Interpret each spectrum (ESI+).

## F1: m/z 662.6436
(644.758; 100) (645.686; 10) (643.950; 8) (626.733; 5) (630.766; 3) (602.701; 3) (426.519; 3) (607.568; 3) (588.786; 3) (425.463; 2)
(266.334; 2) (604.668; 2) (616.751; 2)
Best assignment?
Reads as inorganic or metal-containing ion. Confidence 0.65. Eluted at 3867 s.

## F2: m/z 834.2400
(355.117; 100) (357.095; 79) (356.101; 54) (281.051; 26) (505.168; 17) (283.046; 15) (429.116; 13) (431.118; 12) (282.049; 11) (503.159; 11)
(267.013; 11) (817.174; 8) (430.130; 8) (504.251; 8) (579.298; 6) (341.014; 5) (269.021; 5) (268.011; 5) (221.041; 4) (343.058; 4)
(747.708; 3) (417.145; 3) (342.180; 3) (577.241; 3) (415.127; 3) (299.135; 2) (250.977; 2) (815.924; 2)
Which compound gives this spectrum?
Tentative composition C38H44NO20+. A better scan would help confirm this. Confidence 0.77. Eluted at 3872 s.
Fragment ions: m/z 505.168 C25H29O11+; m/z 504.251 C34H34NO3+; m/z 503.159 C18H31O16+; m/z 431.118 C18H23O12+; m/z 429.116 C22H21O9+; m/z 357.095 C19H17O7+; m/z 355.117 C20H19O6+; m/z 341.014 C13H9O11+; m/z 283.046 C15H9NO5+•; m/z 281.051 C9H13O10+; m/z 267.013 C11H7O8+

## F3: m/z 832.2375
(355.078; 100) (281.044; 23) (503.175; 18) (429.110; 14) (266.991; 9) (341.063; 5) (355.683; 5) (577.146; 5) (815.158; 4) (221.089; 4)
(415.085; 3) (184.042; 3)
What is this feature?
Reads as siloxane background ion. A better scan would help confirm this. Confidence 0.93. Eluted at 3872 s.

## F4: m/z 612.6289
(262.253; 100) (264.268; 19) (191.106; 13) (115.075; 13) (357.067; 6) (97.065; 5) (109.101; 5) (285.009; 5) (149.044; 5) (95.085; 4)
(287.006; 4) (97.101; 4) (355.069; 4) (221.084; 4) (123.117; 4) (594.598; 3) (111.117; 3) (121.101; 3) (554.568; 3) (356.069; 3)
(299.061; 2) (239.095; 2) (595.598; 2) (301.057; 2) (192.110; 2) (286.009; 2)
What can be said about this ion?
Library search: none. Candidate ion formulas, none certain: C39H82NO3+ (70% of fragment height). Small ions: 109.101 C8H13+. Eluted at 3869 s.

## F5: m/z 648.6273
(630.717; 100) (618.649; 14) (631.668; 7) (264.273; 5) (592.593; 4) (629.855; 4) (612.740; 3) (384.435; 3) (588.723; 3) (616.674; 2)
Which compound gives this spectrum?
Tentative composition C42H82NO3+. Some main peaks are unassigned, so the spectrum may be mixed. Eluted at 3864 s.

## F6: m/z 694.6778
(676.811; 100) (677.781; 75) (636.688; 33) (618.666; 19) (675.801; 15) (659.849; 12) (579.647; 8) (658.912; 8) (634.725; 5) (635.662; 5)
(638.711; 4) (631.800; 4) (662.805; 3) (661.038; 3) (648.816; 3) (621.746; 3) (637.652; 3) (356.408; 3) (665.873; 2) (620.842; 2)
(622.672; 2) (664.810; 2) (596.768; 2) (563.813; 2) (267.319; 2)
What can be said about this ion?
Reads as inorganic or metal-containing ion. Confidence 0.65. Eluted at 3871 s.

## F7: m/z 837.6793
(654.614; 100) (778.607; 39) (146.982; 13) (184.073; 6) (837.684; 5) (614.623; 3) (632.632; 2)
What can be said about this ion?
Probably SM 42:1;O2, C47H95N2O6P, as [M+Na]+. Confidence 0.83. Eluted at 3863 s.
Fragment ions: m/z 837.684 precursor; m/z 778.607 C44H86NNaO6P+; m/z 146.982 C2H5NaO4P+

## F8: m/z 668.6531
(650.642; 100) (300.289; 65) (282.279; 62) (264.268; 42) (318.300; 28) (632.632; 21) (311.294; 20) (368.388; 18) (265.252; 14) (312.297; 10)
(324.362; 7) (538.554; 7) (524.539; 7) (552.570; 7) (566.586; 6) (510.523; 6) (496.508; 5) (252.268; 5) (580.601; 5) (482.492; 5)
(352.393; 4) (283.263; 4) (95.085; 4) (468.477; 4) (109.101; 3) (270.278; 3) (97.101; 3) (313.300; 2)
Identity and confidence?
Tentatively the lipid Cer 42:0;O3 (C42H85NO4, [M+H]+). Confidence 0.70. Eluted at 3868 s.
Fragment ions: m/z 650.642 C42H84NO3+; m/z 632.632 C42H82NO2+; m/z 580.601 C38H78NO2+; m/z 566.586 C37H76NO2+; m/z 552.570 C36H74NO2+; m/z 538.554 C35H72NO2+; m/z 524.539 C34H70NO2+; m/z 510.523 C33H68NO2+; m/z 496.508 C32H66NO2+; m/z 482.492 C31H64NO2+; m/z 368.388 C24H50NO+; m/z 352.393 C24H50N+; m/z 324.362 C22H46N+; m/z 318.300 C18H40NO3+; m/z 311.294 C20H39O2+; m/z 300.289 C18H38NO2+; m/z 283.263 C18H35O2+; m/z 282.279 C18H36NO+; m/z 265.252 C18H33O+; m/z 264.268 C18H34N+; m/z 252.268 C17H34N+; m/z 95.085 C7H11+

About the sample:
Organism: Homo sapiens
Mass spectrometer: LTQ Orbitrap Velos
Study design: Lipidomics of primary human lung fibroblasts infected with recombinant MERS coronavirus (icMERS-CoV) or mock-infected, sampled over a 0 to 48 h time course. The design aims to capture host lipid responses to infection.
Time: 48 h
Method: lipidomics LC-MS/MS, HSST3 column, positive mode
Material: primary lung fibroblasts
Treatment: icMERS-CoV infection
Study: Primary human fibroblasts Lipidome response to an icMERS coronavirus (GNPS)
Repository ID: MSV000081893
